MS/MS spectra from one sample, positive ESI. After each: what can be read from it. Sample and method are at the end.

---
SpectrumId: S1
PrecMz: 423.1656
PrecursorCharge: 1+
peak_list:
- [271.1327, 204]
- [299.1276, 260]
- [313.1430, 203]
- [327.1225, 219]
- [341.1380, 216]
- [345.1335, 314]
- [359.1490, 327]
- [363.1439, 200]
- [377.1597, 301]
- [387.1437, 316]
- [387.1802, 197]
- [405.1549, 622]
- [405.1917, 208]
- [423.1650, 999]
C21H27O9+; most likely C21H26O9 as [M+H]+. No structure assigned. Confidence 0.87. Eluted at 5.2 min.
Fragment ions: 271.1327 C17H19O3+ (C4H8O6 lost) | 299.1276 C18H19O4+ (C3H8O5 lost) | 313.1430 C19H21O4+ (C2H6O5 lost) | 327.1225 C19H19O5+ (C2H8O4 lost) | 341.1380 C20H21O5+ (CH6O4 lost) | 345.1335 C19H21O6+ (C2H6O3 lost) | 359.1490 C20H23O6+ (CH2O2 + H2O lost) | 363.1439 C19H23O7+ (C2H4O2 lost) | 377.1597 C20H25O7+ (CH2O2 lost) | 387.1437 C21H23O7+ (2 H2O lost) | 423.1650 C21H27O9+ precursor

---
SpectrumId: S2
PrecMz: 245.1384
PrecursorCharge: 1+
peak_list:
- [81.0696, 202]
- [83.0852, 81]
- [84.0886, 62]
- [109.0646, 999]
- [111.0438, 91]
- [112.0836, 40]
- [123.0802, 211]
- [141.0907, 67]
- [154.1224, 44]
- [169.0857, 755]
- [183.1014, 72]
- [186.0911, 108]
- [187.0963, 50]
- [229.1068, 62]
C12H21O5+; most likely C12H20O5 as [M+H]+. No structure assigned. Confidence 0.83. Eluted at 5.3 min.
Fragment ions: 81.0696 C6H9+ (C6H12O5 lost) | 83.0852 C6H11+ (C6H10O5 lost) | 109.0646 C7H9O+ (C5H12O4 lost) | 111.0438 C6H7O2+ (C6H14O3 lost) | 123.0802 C8H11O+ (C4H10O4 lost) | 141.0907 C8H13O2+ (C4H8O3 lost) | 169.0857 C9H13O3+ (C3H8O2 lost) | 183.1014 C10H15O3+ (C2H6O2 lost) | 229.1068 C11H17O5+ (CH4 lost)

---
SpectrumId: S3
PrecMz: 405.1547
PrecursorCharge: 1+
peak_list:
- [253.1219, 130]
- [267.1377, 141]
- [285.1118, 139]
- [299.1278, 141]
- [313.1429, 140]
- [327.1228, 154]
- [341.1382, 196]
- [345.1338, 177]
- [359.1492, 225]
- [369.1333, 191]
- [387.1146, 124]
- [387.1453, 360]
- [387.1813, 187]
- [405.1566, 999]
Precursor loses 2 H2O to 369.1333, CH2O2 to 359.1492, C2H4O2 to 345.1338, CH2O2 + H2O to 341.1382. No formula scored well. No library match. Eluted at 5.0 min.

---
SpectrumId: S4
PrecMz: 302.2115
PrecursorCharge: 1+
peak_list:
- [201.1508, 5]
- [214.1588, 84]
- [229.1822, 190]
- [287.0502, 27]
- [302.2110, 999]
Best ion formula, uncertain: C19H28NO2+. Confidence 0.62. Eluted at 4.6 min.
Fragment ions: 214.1588 C15H20N+ (C4H8O2 lost) | 229.1822 C16H23N+• | 302.2110 C19H28NO2+ precursor

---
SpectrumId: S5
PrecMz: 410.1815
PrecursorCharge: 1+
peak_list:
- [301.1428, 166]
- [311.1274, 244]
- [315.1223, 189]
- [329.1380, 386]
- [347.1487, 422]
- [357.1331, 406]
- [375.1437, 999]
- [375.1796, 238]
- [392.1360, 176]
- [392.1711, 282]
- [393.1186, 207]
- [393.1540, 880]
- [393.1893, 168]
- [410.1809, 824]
C20H28NO8+; most likely C20H24O8 as [M+NH4]+. No structure assigned. Confidence 0.89. Eluted at 5.2 min.
Fragment ions: 301.1428 C18H21O4+ (C2H7NO4 lost) | 311.1274 C19H19O4+ (CH9NO4 lost) | 315.1223 C18H19O5+ (C2H9NO3 lost) | 329.1380 C19H21O5+ (CH7NO3 lost) | 347.1487 C19H23O6+ (CH5NO2 lost) | 357.1331 C20H21O6+ (2 H2O + NH3 lost) | 375.1437 C20H23O7+ (H2O + NH3 lost) | 393.1540 C20H25O8+ (NH3 lost) | 410.1809 C20H28NO8+ precursor

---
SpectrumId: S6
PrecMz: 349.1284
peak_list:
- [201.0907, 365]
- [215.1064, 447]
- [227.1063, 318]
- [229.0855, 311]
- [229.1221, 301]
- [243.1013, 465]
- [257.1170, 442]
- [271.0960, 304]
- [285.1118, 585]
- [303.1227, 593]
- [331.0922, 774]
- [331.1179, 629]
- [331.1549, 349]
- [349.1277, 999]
C18H21O7+; most likely C18H20O7 as [M+H]+. No structure assigned. Confidence 0.79. Eluted at 4.4 min.
Fragment ions: 201.0907 C13H13O2+ (C5H8O5 lost) | 215.1064 C14H15O2+ (C4H6O5 lost) | 227.1063 C15H15O2+ (C3H6O5 lost) | 229.0855 C14H13O3+ (C4H8O4 lost) | 229.1221 C15H17O2+ (C3H4O5 lost) | 243.1013 C15H15O3+ (C3H6O4 lost) | 257.1170 C16H17O3+ (C2H4O4 lost) | 271.0960 C16H15O4+ (C2H6O3 lost) | 285.1118 C17H17O4+ (CH2O2 + H2O lost) | 303.1227 C17H19O5+ (CH2O2 lost) | 331.1179 C18H19O6+ (H2O lost) | 349.1277 C18H21O7+ precursor

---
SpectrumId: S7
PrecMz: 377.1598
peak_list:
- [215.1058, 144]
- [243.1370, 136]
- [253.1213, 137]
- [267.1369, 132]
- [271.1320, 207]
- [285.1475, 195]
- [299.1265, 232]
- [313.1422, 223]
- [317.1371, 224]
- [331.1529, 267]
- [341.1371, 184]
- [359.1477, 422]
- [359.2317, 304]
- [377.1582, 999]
C20H25O7+; most likely C20H24O7 as [M+H]+. No structure assigned. Confidence 0.73. Eluted at 5.6 min.
Fragment ions: 215.1058 C14H15O2+ (C6H10O5 lost) | 243.1370 C16H19O2+ (C4H6O5 lost) | 253.1213 C17H17O2+ (C3H8O5 lost) | 267.1369 C18H19O2+ (C2H6O5 lost) | 271.1320 C17H19O3+ (C3H6O4 lost) | 285.1475 C18H21O3+ (C2H4O4 lost) | 299.1265 C18H19O4+ (C2H6O3 lost) | 313.1422 C19H21O4+ (CH2O2 + H2O lost) | 317.1371 C18H21O5+ (C2H4O2 lost) | 331.1529 C19H23O5+ (CH2O2 lost) | 341.1371 C20H21O5+ (2 H2O lost) | 359.1477 C20H23O6+ (H2O lost) | 377.1582 C20H25O7+ precursor

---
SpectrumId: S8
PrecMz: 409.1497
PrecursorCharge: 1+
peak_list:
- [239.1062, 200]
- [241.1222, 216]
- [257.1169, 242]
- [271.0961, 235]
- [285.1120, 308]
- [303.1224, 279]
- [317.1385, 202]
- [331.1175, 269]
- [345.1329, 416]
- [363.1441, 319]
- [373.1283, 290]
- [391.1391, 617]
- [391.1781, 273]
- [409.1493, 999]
C20H25O9+; most likely C20H24O9 as [M+H]+. No structure assigned. Confidence 0.83. Eluted at 4.8 min.
Fragment ions: 239.1062 C16H15O2+ (C4H10O7 lost) | 241.1222 C16H17O2+ (C4H8O7 lost) | 257.1169 C16H17O3+ (C4H8O6 lost) | 271.0961 C16H15O4+ (C4H10O5 lost) | 285.1120 C17H17O4+ (C3H8O5 lost) | 303.1224 C17H19O5+ (C3H6O4 lost) | 317.1385 C18H21O5+ (C2H4O4 lost) | 331.1175 C18H19O6+ (C2H6O3 lost) | 345.1329 C19H21O6+ (CH2O2 + H2O lost) | 363.1441 C19H23O7+ (CH2O2 lost) | 373.1283 C20H21O7+ (2 H2O lost) | 409.1493 C20H25O9+ precursor

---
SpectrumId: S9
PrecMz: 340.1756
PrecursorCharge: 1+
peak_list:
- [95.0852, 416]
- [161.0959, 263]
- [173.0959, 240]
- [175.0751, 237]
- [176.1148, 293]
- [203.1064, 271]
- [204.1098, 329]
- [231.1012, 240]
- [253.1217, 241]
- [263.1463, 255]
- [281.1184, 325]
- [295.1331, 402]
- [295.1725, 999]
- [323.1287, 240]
C17H26NO6+; most likely C17H22O6 as [M+NH4]+. No structure assigned. Confidence 0.93. Eluted at 4.8 min.
Fragment ions: 95.0852 C7H11+ | 161.0959 C11H13O+ (C6H13NO5 lost) | 173.0959 C12H13O+ (C5H13NO5 lost) | 175.0751 C11H11O2+ (C6H15NO4 lost) | 203.1064 C13H15O2+ (C4H11NO4 lost) | 231.1012 C14H15O3+ (C3H11NO3 lost)

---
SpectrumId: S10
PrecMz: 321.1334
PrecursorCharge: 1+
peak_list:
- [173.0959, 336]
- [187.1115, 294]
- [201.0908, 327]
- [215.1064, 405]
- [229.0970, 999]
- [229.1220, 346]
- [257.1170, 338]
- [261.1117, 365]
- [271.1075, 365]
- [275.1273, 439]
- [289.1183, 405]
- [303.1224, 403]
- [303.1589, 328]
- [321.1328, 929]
C17H21O6+; most likely C17H20O6 as [M+H]+. No structure assigned. Confidence 0.84. Eluted at 5.3 min.
Fragment ions: 173.0959 C12H13O+ (C5H8O5 lost) | 187.1115 C13H15O+ (C4H6O5 lost) | 201.0908 C13H13O2+ (C4H8O4 lost) | 215.1064 C14H15O2+ (C3H6O4 lost) | 229.1220 C15H17O2+ (C2H4O4 lost) | 257.1170 C16H17O3+ (CH2O2 + H2O lost) | 261.1117 C15H17O4+ (C2H4O2 lost) | 275.1273 C16H19O4+ (CH2O2 lost) | 303.1224 C17H19O5+ (H2O lost) | 321.1328 C17H21O6+ precursor

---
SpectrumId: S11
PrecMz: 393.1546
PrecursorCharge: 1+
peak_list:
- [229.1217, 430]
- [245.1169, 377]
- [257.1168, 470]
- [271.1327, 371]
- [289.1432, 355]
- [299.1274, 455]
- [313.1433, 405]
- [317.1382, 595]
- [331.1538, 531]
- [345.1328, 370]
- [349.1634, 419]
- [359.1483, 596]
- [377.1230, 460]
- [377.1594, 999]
Best ion formula, uncertain: C20H25O8+. Confidence 0.75. Eluted at 5.4 min.
Fragment ions: 229.1217 C15H17O2+ (C5H8O6 lost) | 245.1169 C15H17O3+ (C5H8O5 lost) | 257.1168 C16H17O3+ (C4H8O5 lost) | 271.1327 C17H19O3+ (C3H6O5 lost) | 289.1432 C17H21O4+ (C3H4O4 lost) | 299.1274 C18H19O4+ (C2H6O4 lost) | 313.1433 C19H21O4+ (CH4O4 lost) | 317.1382 C18H21O5+ (C2H4O3 lost) | 331.1538 C19H23O5+ (CH2O3 lost) | 345.1328 C19H21O6+ (CH4O2 lost) | 349.1634 C19H25O6+ (CO2 lost) | 377.1230 C19H21O8+ (CH4 lost)

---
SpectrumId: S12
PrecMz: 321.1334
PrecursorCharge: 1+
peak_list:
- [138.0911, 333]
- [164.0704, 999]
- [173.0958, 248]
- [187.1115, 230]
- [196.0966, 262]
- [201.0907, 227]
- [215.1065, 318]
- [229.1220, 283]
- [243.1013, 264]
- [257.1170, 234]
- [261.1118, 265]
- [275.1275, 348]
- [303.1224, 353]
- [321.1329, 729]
Composition C17H21O6+; not identified further. Confidence 0.98. Eluted at 5.2 min.
Fragment ions: 173.0958 C12H13O+ (C5H8O5 lost) | 187.1115 C13H15O+ (C4H6O5 lost) | 201.0907 C13H13O2+ (C4H8O4 lost) | 215.1065 C14H15O2+ (C3H6O4 lost) | 229.1220 C15H17O2+ (C2H4O4 lost) | 243.1013 C15H15O3+ (C2H6O3 lost) | 257.1170 C16H17O3+ (CH2O2 + H2O lost) | 261.1118 C15H17O4+ (C2H4O2 lost) | 275.1275 C16H19O4+ (CH2O2 lost) | 303.1224 C17H19O5+ (H2O lost) | 321.1329 C17H21O6+ precursor

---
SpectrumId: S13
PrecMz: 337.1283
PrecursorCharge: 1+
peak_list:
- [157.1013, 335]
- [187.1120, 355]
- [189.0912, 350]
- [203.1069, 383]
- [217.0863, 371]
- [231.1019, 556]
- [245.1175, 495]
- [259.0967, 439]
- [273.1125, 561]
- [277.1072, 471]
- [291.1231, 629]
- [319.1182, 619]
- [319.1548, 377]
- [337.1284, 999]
Best ion formula, uncertain: C17H21O7+. Confidence 0.67. Eluted at 4.7 min.
Fragment ions: 157.1013 C12H13+ (C5H8O7 lost) | 187.1120 C13H15O+ (C4H6O6 lost) | 189.0912 C12H13O2+ (C5H8O5 lost) | 203.1069 C13H15O2+ (C4H6O5 lost) | 217.0863 C13H13O3+ (C4H8O4 lost) | 231.1019 C14H15O3+ (C3H6O4 lost) | 245.1175 C15H17O3+ (C2H4O4 lost) | 259.0967 C15H15O4+ (C2H6O3 lost) | 273.1125 C16H17O4+ (CH2O2 + H2O lost) | 277.1072 C15H17O5+ (C2H4O2 lost) | 337.1284 C17H21O7+ precursor

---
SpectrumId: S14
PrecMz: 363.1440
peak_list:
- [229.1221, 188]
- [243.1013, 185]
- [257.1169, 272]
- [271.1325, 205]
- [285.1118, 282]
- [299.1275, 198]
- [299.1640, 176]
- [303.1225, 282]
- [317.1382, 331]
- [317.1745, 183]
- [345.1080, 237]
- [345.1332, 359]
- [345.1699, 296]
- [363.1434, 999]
C19H23O7+; most likely C19H22O7 as [M+H]+. No structure assigned. Confidence 0.85. Eluted at 5.6 min.
Fragment ions: 229.1221 C15H17O2+ (C4H6O5 lost) | 243.1013 C15H15O3+ (C4H8O4 lost) | 257.1169 C16H17O3+ (C3H6O4 lost) | 271.1325 C17H19O3+ (C2H4O4 lost) | 285.1118 C17H17O4+ (C2H6O3 lost) | 299.1275 C18H19O4+ (CH2O2 + H2O lost) | 303.1225 C17H19O5+ (C2H4O2 lost) | 317.1382 C18H21O5+ (CH2O2 lost) | 345.1332 C19H21O6+ (H2O lost) | 363.1434 C19H23O7+ precursor

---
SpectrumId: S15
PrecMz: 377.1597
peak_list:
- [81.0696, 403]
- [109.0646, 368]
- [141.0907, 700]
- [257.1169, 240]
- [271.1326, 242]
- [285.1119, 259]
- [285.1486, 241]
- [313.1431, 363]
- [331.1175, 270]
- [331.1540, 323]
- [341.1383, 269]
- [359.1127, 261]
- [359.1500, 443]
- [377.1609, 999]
C20H25O7+; most likely C20H24O7 as [M+H]+. No structure assigned. Confidence 0.72. Eluted at 4.8 min.
Fragment ions: 81.0696 C6H9+ | 109.0646 C7H9O+ | 141.0907 C8H13O2+ | 257.1169 C16H17O3+ (C4H8O4 lost) | 271.1326 C17H19O3+ (C3H6O4 lost) | 285.1119 C17H17O4+ (C3H8O3 lost) | 285.1486 C18H21O3+ (C2H4O4 lost) | 313.1431 C19H21O4+ (CH2O2 + H2O lost) | 331.1175 C18H19O6+ (C2H6O lost) | 331.1540 C19H23O5+ (CH2O2 lost) | 341.1383 C20H21O5+ (2 H2O lost) | 377.1609 C20H25O7+ precursor

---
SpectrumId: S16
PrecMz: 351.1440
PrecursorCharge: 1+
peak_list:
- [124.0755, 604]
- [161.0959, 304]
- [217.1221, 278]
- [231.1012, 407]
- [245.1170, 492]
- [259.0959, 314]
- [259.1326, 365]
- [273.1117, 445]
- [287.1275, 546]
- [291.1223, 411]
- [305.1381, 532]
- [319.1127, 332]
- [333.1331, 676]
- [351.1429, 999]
C18H23O7+; most likely C18H22O7 as [M+H]+. No structure assigned. Confidence 0.85. Eluted at 5.2 min.
Fragment ions: 161.0959 C11H13O+ (C7H10O6 lost) | 217.1221 C14H17O2+ (C4H6O5 lost) | 231.1012 C14H15O3+ (C4H8O4 lost) | 245.1170 C15H17O3+ (C3H6O4 lost) | 259.0959 C15H15O4+ (C3H8O3 lost) | 259.1326 C16H19O3+ (C2H4O4 lost) | 273.1117 C16H17O4+ (C2H6O3 lost) | 287.1275 C17H19O4+ (CH2O2 + H2O lost) | 291.1223 C16H19O5+ (C2H4O2 lost) | 305.1381 C17H21O5+ (CH2O2 lost) | 333.1331 C18H21O6+ (H2O lost) | 351.1429 C18H23O7+ precursor

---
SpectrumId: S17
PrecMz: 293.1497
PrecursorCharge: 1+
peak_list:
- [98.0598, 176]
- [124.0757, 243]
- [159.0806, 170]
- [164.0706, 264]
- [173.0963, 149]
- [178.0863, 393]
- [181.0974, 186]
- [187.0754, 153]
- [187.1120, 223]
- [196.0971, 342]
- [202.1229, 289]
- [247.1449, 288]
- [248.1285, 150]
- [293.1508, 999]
Precursor loses CH3NO to 248.1285. Low-mass fragments fit 124.0757 C7H10NO+, 98.0598 C5H8NO+. No formula scored well. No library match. Eluted at 4.4 min.

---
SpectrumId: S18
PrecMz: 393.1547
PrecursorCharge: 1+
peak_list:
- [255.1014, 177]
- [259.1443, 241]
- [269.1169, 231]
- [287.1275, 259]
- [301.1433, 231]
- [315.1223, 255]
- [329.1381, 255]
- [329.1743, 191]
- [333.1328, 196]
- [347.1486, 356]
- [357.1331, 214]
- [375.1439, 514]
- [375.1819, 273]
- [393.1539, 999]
C20H25O8+; most likely C20H24O8 as [M+H]+. No structure assigned. Confidence 0.72. Eluted at 5.6 min.
Fragment ions: 255.1014 C16H15O3+ (C4H10O5 lost) | 269.1169 C17H17O3+ (C3H8O5 lost) | 287.1275 C17H19O4+ (C3H6O4 lost) | 301.1433 C18H21O4+ (C2H4O4 lost) | 315.1223 C18H19O5+ (C2H6O3 lost) | 329.1381 C19H21O5+ (CH2O2 + H2O lost) | 333.1328 C18H21O6+ (C2H4O2 lost) | 347.1486 C19H23O6+ (CH2O2 lost) | 357.1331 C20H21O6+ (2 H2O lost) | 375.1439 C20H23O7+ (H2O lost) | 393.1539 C20H25O8+ precursor

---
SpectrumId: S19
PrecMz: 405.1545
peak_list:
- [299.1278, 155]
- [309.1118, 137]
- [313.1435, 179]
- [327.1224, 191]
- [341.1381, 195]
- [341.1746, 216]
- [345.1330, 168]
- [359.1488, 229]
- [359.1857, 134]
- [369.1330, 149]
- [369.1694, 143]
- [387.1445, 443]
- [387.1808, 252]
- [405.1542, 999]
Composition C21H25O8+; not identified further. Confidence 0.99. Eluted at 5.5 min.
Fragment ions: 299.1278 C18H19O4+ (C3H6O4 lost) | 309.1118 C19H17O4+ (C2H8O4 lost) | 313.1435 C19H21O4+ (C2H4O4 lost) | 327.1224 C19H19O5+ (C2H6O3 lost) | 341.1381 C20H21O5+ (CH2O2 + H2O lost) | 345.1330 C19H21O6+ (C2H4O2 lost) | 359.1488 C20H23O6+ (CH2O2 lost) | 369.1330 C21H21O6+ (2 H2O lost) | 405.1542 C21H25O8+ precursor

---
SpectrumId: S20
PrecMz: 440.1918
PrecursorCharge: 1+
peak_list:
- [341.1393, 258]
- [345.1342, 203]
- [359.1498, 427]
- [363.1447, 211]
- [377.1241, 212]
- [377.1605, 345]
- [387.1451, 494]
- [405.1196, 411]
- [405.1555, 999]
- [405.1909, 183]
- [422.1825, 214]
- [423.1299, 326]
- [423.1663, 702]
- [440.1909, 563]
C21H30NO9+; most likely C21H26O9 as [M+NH4]+. No structure assigned. Eluted at 4.9 min.

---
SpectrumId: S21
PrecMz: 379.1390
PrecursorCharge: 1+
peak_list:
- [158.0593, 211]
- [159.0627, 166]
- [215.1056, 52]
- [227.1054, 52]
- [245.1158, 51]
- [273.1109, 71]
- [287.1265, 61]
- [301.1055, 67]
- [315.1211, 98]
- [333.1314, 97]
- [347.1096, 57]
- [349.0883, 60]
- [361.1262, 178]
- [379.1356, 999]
Precursor loses CH2O2 + H2O to 315.1211. Low-mass fragments fit 158.0593 C10H8NO+. No formula scored well. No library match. Eluted at 4.4 min.

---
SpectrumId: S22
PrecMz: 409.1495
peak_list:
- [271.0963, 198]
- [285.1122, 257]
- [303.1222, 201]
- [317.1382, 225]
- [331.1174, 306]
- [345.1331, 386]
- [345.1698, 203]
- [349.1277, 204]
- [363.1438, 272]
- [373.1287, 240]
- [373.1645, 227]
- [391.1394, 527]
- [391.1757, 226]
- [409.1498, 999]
C20H25O9+; most likely C20H24O9 as [M+H]+. No structure assigned. Confidence 0.88. Eluted at 4.9 min.
Fragment ions: 271.0963 C16H15O4+ (C4H10O5 lost) | 285.1122 C17H17O4+ (C3H8O5 lost) | 303.1222 C17H19O5+ (C3H6O4 lost) | 317.1382 C18H21O5+ (C2H4O4 lost) | 331.1174 C18H19O6+ (C2H6O3 lost) | 345.1331 C19H21O6+ (CH2O2 + H2O lost) | 349.1277 C18H21O7+ (C2H4O2 lost) | 363.1438 C19H23O7+ (CH2O2 lost) | 409.1498 C20H25O9+ precursor

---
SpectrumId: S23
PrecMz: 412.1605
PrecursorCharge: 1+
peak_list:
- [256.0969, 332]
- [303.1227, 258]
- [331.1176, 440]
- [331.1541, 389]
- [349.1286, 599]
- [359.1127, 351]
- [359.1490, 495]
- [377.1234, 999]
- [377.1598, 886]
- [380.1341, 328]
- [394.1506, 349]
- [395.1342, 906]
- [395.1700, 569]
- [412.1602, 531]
Best ion formula, uncertain: C19H26NO9+. Eluted at 4.6 min.

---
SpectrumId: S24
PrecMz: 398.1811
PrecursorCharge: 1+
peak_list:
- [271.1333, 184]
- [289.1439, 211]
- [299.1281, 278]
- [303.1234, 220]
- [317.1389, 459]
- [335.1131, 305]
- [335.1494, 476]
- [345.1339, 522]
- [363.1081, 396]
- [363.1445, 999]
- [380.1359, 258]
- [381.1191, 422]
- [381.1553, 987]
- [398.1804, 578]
C19H28NO8+; most likely C19H24O8 as [M+NH4]+. No structure assigned. Eluted at 4.5 min.

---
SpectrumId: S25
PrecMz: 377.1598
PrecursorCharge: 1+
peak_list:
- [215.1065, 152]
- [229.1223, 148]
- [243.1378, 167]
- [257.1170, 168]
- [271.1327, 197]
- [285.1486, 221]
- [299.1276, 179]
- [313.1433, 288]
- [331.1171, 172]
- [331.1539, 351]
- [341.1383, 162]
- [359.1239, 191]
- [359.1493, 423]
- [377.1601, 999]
C20H25O7+; most likely C20H24O7 as [M+H]+. No structure assigned. Confidence 0.73. Eluted at 5.1 min.
Fragment ions: 215.1065 C14H15O2+ (C6H10O5 lost) | 229.1223 C15H17O2+ (C5H8O5 lost) | 243.1378 C16H19O2+ (C4H6O5 lost) | 257.1170 C16H17O3+ (C4H8O4 lost) | 271.1327 C17H19O3+ (C3H6O4 lost) | 285.1486 C18H21O3+ (C2H4O4 lost) | 299.1276 C18H19O4+ (C2H6O3 lost) | 313.1433 C19H21O4+ (CH2O2 + H2O lost) | 331.1171 C18H19O6+ (C2H6O lost) | 331.1539 C19H23O5+ (CH2O2 lost) | 341.1383 C20H21O5+ (2 H2O lost) | 377.1601 C20H25O7+ precursor
Ranked candidates for C20H24O7 [M+H]+: 0.06 Ailanthone, C=C1C(O)C2(O)OCC34C(CC5C(C)=CC(=O)C(O)C5(C)C23)OC(=O)CC14 | 0.05 CC1C(=O)OC2CC34C5CC(C(C)(C)C)C36CC(=O)OC6OC4(C(=O)O5)C21 | 0.05 Shinjudilactone, CC1=CC(=O)C(O)C2(C)C1CC1OC(=O)CC3C(C)C4(O)C(=O)OCC13C42 | 0.84 other

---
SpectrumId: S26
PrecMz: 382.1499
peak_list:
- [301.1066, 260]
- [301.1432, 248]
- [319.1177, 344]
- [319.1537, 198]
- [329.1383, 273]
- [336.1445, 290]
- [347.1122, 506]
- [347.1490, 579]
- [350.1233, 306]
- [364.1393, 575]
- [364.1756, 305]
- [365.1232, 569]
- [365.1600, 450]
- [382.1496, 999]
Composition C18H24NO8+; not identified further. Confidence 0.97. Eluted at 4.3 min.
Fragment ions: 301.1066 C17H17O5+ (CH7NO3 lost) | 319.1177 C17H19O6+ (CH5NO2 lost) | 347.1122 C18H19O7+ (H2O + NH3 lost) | 350.1233 C17H20NO7+ (CH4O lost) | 364.1393 C18H22NO7+ (H2O lost) | 365.1232 C18H21O8+ (NH3 lost) | 382.1496 C18H24NO8+ precursor

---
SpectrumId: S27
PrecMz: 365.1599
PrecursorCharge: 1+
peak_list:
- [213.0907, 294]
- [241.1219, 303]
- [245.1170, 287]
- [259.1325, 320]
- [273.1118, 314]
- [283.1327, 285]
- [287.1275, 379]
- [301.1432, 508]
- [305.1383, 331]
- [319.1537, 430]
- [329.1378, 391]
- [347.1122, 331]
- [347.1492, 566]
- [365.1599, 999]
C19H25O7+; most likely C19H24O7 as [M+H]+. No structure assigned. Confidence 0.90. Eluted at 5.0 min.
Fragment ions: 213.0907 C14H13O2+ (C5H12O5 lost) | 241.1219 C16H17O2+ (C3H8O5 lost) | 245.1170 C15H17O3+ (C4H8O4 lost) | 259.1325 C16H19O3+ (C3H6O4 lost) | 273.1118 C16H17O4+ (C3H8O3 lost) | 283.1327 C18H19O3+ (CH6O4 lost) | 287.1275 C17H19O4+ (C2H6O3 lost) | 301.1432 C18H21O4+ (CH2O2 + H2O lost) | 305.1383 C17H21O5+ (C2H4O2 lost) | 319.1537 C18H23O5+ (CH2O2 lost) | 329.1378 C19H21O5+ (2 H2O lost) | 365.1599 C19H25O7+ precursor

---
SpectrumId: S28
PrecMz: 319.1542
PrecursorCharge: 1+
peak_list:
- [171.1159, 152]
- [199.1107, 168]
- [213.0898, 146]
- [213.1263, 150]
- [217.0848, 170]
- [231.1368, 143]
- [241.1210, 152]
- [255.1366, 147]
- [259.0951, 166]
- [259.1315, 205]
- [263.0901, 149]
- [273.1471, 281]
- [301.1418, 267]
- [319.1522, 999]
C18H23O5+; most likely C18H22O5 as [M+H]+. No structure assigned. Confidence 0.76. Eluted at 5.7 min.
Fragment ions: 171.1159 C13H15+ (C5H8O5 lost) | 199.1107 C14H15O+ (C4H8O4 lost) | 213.0898 C14H13O2+ (C4H10O3 lost) | 213.1263 C15H17O+ (C3H6O4 lost) | 217.0848 C13H13O3+ (C5H10O2 lost) | 231.1368 C15H19O2+ (C3H4O3 lost) | 241.1210 C16H17O2+ (C2H6O3 lost) | 255.1366 C17H19O2+ (CH2O2 + H2O lost) | 259.0951 C15H15O4+ (C3H8O lost) | 259.1315 C16H19O3+ (C2H4O2 lost) | 263.0901 C14H15O5+ (C4H8 lost) | 273.1471 C17H21O3+ (CH2O2 lost) | 301.1418 C18H21O4+ (H2O lost) | 319.1522 C18H23O5+ precursor

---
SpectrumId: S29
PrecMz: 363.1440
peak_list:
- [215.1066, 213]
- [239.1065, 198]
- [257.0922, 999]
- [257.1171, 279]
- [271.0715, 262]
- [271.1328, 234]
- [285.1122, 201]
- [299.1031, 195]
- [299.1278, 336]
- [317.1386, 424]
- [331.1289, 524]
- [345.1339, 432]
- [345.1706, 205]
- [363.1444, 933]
C19H23O7+; most likely C19H22O7 as [M+H]+. No structure assigned. Confidence 0.93. Eluted at 4.9 min.
Fragment ions: 215.1066 C14H15O2+ (C5H8O5 lost) | 239.1065 C16H15O2+ (C3H8O5 lost) | 257.1171 C16H17O3+ (C3H6O4 lost) | 271.1328 C17H19O3+ (C2H4O4 lost) | 285.1122 C17H17O4+ (C2H6O3 lost) | 299.1278 C18H19O4+ (CH2O2 + H2O lost) | 317.1386 C18H21O5+ (CH2O2 lost) | 363.1444 C19H23O7+ precursor

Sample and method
MS platform: Orbitrap Fusion Lumos
Material: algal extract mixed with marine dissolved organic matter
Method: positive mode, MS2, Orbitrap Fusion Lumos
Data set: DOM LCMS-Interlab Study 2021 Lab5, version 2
